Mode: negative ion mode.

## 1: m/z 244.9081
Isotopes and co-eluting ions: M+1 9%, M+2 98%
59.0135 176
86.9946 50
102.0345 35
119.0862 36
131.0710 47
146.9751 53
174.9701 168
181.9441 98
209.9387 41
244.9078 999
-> The ion is C8Cl3N2O-. Retention time: 0.7 min. CE 35.

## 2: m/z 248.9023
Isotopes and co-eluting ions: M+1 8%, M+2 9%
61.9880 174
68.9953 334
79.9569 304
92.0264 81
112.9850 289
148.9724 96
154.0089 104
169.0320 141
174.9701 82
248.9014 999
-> No confident formula. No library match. Retention time: 0.8 min. CE 35.

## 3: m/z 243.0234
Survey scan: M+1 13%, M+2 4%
57.9753 108 (CNS-)
58.9957 88
84.9987 999
102.0345 515 (C7H4N-)
141.0453 183 (C9H5N2-)
142.0292 262
158.0064 180
173.0172 107 (C9H5N2S-)
201.0121 238
243.0225 533 (precursor)
-> Likely formula C12H8N2O2S ([M-H]-, ion C12H7N2O2S-). Retention time: 0.8 min. CE 35.

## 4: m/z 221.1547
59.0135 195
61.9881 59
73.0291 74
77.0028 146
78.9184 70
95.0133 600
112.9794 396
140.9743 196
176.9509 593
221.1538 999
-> Likely formula C14H22O2 ([M-H]-, ion C14H21O2-). The spectrum may be mixed. Retention time: 0.8 min. CE 35.

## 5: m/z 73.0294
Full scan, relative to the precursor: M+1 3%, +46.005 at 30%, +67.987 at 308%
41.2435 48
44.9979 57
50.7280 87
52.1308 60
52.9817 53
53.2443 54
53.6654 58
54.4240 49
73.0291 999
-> The ion is C3H5O2-. This scan alone may not settle the call. Retention time: 0.8 min. CE 35.

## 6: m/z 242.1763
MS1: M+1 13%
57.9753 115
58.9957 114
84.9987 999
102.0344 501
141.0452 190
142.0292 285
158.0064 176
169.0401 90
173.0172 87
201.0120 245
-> The ion is C13H24NO3-. This scan alone may not settle the call. Some main peaks are unassigned, so the spectrum may be mixed. Retention time: 0.8 min. CE 35.

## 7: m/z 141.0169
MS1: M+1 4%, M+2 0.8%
59.0134 999 (C2H3O2-)
-> The ion is C4H6NaO4-. This ion alone may not settle the call. Retention time: 0.8 min. CE 35.

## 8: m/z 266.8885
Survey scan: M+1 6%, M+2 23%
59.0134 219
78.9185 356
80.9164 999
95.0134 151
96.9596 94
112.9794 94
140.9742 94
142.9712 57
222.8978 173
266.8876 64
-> Reads as inorganic or metal-containing ion. Retention time: 0.8 min. CE 35.

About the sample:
Source: Homo sapiens
Acquired on: Thermo Orbitrap Fusion Lumos Tribrid
Material: bone marrow serum
Treatment: CD19 CAR T cell therapy
Time: day 28 after CAR T infusion
Clinical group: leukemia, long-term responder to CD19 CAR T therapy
Method: HILIC negative
Sample: sample source: Bone marrow serum
Title: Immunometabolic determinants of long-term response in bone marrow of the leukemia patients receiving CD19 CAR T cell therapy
